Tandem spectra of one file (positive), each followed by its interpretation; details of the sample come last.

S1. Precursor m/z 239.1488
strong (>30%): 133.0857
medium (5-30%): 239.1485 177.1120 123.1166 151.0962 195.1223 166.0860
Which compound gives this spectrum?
Peaks explained: 177.1120 C8H17O4+, 133.0857 C6H13O3+, 123.1166 C9H15+. [M+H]+ of C10H22O6; best candidate, uncertain: pentaethylene glycol, OCCOCCOCCOCCOCCO. Class: Organooxygen compounds. Estimated probability 0.69. Eluted at 226 s.
Structure candidates for C10H22O6 [M+H]+, most likely first: pentaethylene glycol, OCCOCCOCCOCCOCCO (0.69) | something else (0.31)

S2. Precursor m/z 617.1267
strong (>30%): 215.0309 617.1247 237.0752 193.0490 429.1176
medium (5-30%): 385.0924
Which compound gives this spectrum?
Main product ions: 237.0752 C12H13O5+, 215.0309 C10H8NaO4+, 193.0490 C10H9O4+. [M+Na]+ of C30H26O13; best candidate, uncertain: O=C(O)c1ccc(C(=O)OCCOC(=O)c2ccc(C(=O)OCCOC(=O)c3ccc(C(=O)OCCO)cc3)cc2)cc1. Class: Carboxylic acids and derivatives. Estimated probability 0.68. Eluted at 327 s.
Structure candidates for C30H26O13 [M+Na]+, most likely first: O=C(O)c1ccc(C(=O)OCCOC(=O)c2ccc(C(=O)OCCOC(=O)c3ccc(C(=O)OCCO)cc3)cc2)cc1 (0.68) | something else (0.32)

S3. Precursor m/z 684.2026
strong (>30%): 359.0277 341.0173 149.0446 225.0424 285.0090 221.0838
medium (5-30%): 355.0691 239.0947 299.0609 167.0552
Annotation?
Likely siloxane background ion. Estimated probability 0.95. Eluted at 213 s.

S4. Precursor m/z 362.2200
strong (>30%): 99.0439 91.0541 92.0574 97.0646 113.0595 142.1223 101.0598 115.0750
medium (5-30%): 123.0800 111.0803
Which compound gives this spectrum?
Fragment formulas: 99.0439 C5H7O2+, 97.0646 C6H9O+, 91.0541 C7H7+. Ion formula probably C17H32NO7+. Estimated probability 0.73. Eluted at 352 s.

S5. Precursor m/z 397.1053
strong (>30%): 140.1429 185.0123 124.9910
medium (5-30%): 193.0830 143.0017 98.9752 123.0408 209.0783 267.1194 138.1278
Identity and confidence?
Ion formula probably C20H22KO6+. This ion alone may not settle the call. Eluted at 388 s.

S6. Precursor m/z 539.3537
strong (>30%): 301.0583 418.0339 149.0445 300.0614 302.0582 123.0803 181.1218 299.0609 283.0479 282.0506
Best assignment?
No confident formula. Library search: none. Eluted at 320 s.

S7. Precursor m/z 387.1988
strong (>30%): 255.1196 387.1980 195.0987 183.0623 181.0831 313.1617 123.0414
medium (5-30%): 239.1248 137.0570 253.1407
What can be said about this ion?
Likely formula C17H32O8 ([M+Na]+, ion C17H32NaO8+). Estimated probability 0.86. Eluted at 262 s.

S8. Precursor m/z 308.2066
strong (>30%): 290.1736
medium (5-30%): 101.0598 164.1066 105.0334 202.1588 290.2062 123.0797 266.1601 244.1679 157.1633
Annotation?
Ranked ion formulas (unconfirmed): C14H30NO6+ (69% of fragment height). Assuming C14H30NO6+: assigned ions: 266.1601 C11H24NO6+, 164.1066 C10H14NO+, 123.0797 C8H11O+, 105.0334 C7H5O+, 101.0598 C5H9O2+. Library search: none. Eluted at 349 s.

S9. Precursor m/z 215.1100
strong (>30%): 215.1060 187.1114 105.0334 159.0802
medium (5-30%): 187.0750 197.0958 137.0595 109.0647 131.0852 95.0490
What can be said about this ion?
No confident formula. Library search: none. Eluted at 372 s.

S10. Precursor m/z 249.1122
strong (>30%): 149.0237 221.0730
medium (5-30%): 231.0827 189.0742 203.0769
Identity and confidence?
Ion formula probably C14H17O4+. Estimated probability 0.51. Eluted at 362 s.

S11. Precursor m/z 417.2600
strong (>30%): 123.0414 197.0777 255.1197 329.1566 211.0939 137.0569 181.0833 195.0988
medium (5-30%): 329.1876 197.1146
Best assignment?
Ranked ion formulas (unconfirmed): C23H38NaO5+ (83% of fragment height). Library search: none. Eluted at 323 s.

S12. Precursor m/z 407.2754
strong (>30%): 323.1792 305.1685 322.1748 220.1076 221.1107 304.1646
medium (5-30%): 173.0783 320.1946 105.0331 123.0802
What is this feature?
No confident formula. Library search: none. Eluted at 351 s.

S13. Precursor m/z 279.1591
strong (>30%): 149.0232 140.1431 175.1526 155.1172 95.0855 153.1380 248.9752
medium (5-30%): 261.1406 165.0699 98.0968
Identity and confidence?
Fragment formulas: 165.0699 C13H9+, 149.0232 C8H5O3+, 95.0855 C7H11+. Likely formula C16H22O4 ([M+H]+, ion C16H23O4+). Eluted at 221 s.

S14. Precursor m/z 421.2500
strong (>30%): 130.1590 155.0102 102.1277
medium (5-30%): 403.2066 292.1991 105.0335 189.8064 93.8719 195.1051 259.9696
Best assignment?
Fragments with one fitting formula: 130.1590 C8H20N+, 102.1277 C6H16N+. No confident formula. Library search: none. Eluted at 343 s.

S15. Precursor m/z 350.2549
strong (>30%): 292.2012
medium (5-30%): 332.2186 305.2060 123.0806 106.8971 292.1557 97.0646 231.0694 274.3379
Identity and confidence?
Fragments with one fitting formula: 123.0806 C8H11O+. No confident formula. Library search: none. Eluted at 340 s.

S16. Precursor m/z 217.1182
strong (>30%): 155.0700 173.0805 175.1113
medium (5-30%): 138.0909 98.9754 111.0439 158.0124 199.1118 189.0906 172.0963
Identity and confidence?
Neutral losses: CH3NO to 172.0963. No confident formula. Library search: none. Eluted at 261 s.

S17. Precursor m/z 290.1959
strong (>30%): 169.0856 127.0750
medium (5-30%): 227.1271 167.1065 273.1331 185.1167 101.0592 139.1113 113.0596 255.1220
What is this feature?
Fragment formulas: 227.1271 C12H19O4+, 185.1167 C10H17O3+, 127.0750 C7H11O2+. Ion formula probably C14H28NO5+. Eluted at 308 s.

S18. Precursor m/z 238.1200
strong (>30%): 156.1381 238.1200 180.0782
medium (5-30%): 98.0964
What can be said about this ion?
Ranked ion formulas (unconfirmed): C9H21NO4P+ (94% of fragment height). Assuming C9H21NO4P+: peaks explained: 180.0782 C6H15NO3P+, 156.1381 C9H18NO+, 98.0964 C6H12N+. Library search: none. Eluted at 299 s.

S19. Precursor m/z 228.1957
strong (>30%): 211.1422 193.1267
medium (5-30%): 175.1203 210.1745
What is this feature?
Composition C13H26NO2+; not identified further. This scan alone may not settle the call. Much of the strong signal is not assigned to this ion. Eluted at 406 s.

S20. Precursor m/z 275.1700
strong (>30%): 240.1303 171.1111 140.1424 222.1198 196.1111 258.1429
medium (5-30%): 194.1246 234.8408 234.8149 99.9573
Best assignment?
Neutral losses: NH3 to 258.1429. Fragments with one fitting formula: 140.1424 C9H18N+. No confident formula. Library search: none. Eluted at 243 s.

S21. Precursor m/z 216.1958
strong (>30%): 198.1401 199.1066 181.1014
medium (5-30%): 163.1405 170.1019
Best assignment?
Ion formula probably C12H26NO2+. Much of the strong signal is not assigned to this ion. Eluted at 369 s.

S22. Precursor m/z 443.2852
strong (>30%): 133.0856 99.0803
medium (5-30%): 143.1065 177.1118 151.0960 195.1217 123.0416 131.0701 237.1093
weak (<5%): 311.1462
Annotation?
Fragment formulas: 143.1065 C8H15O2+, 133.0856 C6H13O3+, 99.0803 C6H11O+. Likely formula C20H42O10 ([M+H]+, ion C20H43O10+). Class: Organooxygen compounds. Estimated probability 0.76. Eluted at 254 s.
Structure candidates for C20H42O10 [M+H]+, most likely first: OCCOCCOCCOCCOCCCCOCCOCCOCCOCCO (0.19) | something else (0.81)

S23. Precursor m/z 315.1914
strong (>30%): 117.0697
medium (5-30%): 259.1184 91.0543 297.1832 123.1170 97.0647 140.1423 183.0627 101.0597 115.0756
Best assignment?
Ranked ion formulas (unconfirmed): C15H27N2O5+ (57% of fragment height). If right, neutral C15H26N2O5, [M+H]+. Assuming C15H27N2O5+: main product ions: 140.1423 C9H18N+, 123.1170 C9H15+, 117.0697 C9H9+, 101.0597 C5H9O2+, 97.0647 C6H9O+, 91.0543 C7H7+. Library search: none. Eluted at 298 s.

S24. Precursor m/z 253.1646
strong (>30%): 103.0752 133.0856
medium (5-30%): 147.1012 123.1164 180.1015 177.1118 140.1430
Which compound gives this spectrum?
[M+H]+ of C11H24O6; best candidate, uncertain: 2,5,8,11,14-Pentaoxahexadecan-16-ol, COCCOCCOCCOCCOCCO. Class: Organooxygen compounds. Estimated probability 0.61. Eluted at 226 s.
Structure candidates for C11H24O6 [M+H]+, most likely first: 2,5,8,11,14-Pentaoxahexadecan-16-ol, COCCOCCOCCOCCOCCO (0.61) | something else (0.39)

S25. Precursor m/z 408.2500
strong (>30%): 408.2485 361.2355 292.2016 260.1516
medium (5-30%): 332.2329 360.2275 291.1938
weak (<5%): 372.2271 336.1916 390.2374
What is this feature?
Ranked ion formulas (unconfirmed): C19H39NO6P+ (92% of fragment height). If right, neutral C19H38NO6P, [M+H]+. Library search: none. Eluted at 413 s.

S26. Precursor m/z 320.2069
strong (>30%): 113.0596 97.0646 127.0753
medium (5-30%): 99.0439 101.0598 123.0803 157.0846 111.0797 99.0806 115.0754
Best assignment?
Likely formula C15H26O6 ([M+NH4]+, ion C15H30NO6+). Estimated probability 0.73. Eluted at 284 s.
Structure candidates for C15H26O6 [M+NH4]+, most likely first: CC1(C)OCC(C2OC(C)(C)OC2C2COC(C)(C)O2)O1 (0.10) | something else (0.90)

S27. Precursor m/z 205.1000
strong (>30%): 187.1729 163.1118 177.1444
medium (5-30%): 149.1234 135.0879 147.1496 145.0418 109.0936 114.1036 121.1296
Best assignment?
No confident formula. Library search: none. Eluted at 410 s.

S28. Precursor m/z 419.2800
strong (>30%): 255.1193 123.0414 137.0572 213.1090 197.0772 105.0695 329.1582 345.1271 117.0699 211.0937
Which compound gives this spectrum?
Fragments with one fitting formula: 117.0699 C9H9+, 105.0695 C8H9+. No confident formula. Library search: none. Eluted at 301 s.

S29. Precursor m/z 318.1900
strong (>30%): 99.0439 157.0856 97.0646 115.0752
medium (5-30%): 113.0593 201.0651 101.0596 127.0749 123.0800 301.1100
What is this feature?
Ranked ion formulas (unconfirmed): C15H28NO6+ (76% of fragment height). Assuming C15H28NO6+: peaks explained: 157.0856 C8H13O3+, 115.0752 C6H11O2+, 113.0593 C6H9O2+, 101.0596 C5H9O2+, 99.0439 C5H7O2+, 97.0646 C6H9O+. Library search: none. Eluted at 356 s.

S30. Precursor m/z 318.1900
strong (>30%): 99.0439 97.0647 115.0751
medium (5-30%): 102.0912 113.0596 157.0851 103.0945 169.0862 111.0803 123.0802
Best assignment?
Ion formula probably C15H28NO6+. Estimated probability 0.50. Eluted at 293 s.

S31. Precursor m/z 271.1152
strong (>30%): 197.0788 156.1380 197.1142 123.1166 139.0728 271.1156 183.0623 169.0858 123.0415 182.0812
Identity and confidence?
Neutral losses: C2H2O3 to 197.1142, C5H8O4 to 139.0728. Ion formula probably C11H20NaO6+. The call may need more than this one scan. Estimated probability 0.64. Eluted at 270 s.

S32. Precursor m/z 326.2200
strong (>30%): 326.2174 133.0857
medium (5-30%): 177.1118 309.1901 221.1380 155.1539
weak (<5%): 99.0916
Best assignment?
Fragments with one fitting formula: 155.1539 C9H19N2+, 99.0916 C5H11N2+. Ranked ion formulas (unconfirmed): C15H28N5O3+ (82% of fragment height); C18H29N3NaO+ (66% of fragment height). If right, neutral C15H27N5O3, [M+H]+. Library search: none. Eluted at 255 s.

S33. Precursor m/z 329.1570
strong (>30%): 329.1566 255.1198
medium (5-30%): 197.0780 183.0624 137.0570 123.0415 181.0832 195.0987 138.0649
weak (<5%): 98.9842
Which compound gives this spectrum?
Ion formula probably C14H26NaO7+. This scan alone may not settle the call. Estimated probability 0.61. Eluted at 249 s.

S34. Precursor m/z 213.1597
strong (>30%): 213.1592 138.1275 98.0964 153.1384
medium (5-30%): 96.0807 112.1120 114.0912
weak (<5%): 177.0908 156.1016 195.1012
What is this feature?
Neutral losses: C2H4O2 to 153.1384, C2H5NO2 to 138.1275. Ion formula probably C11H21N2O2+. Estimated probability 0.73. Eluted at 239 s.

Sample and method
Species: Homo sapiens
Mass spectrometer: LTQ Orbitrap Velos
This injection: extract: MPLEx chloroform/methanol, lipid phase; material: primary human airway epithelial cells; method: lipidomics, positive mode, LC-MS/MS, LTQ Orbitrap Velos; treatment: icMERS-CoV infection; time: 0 h
Data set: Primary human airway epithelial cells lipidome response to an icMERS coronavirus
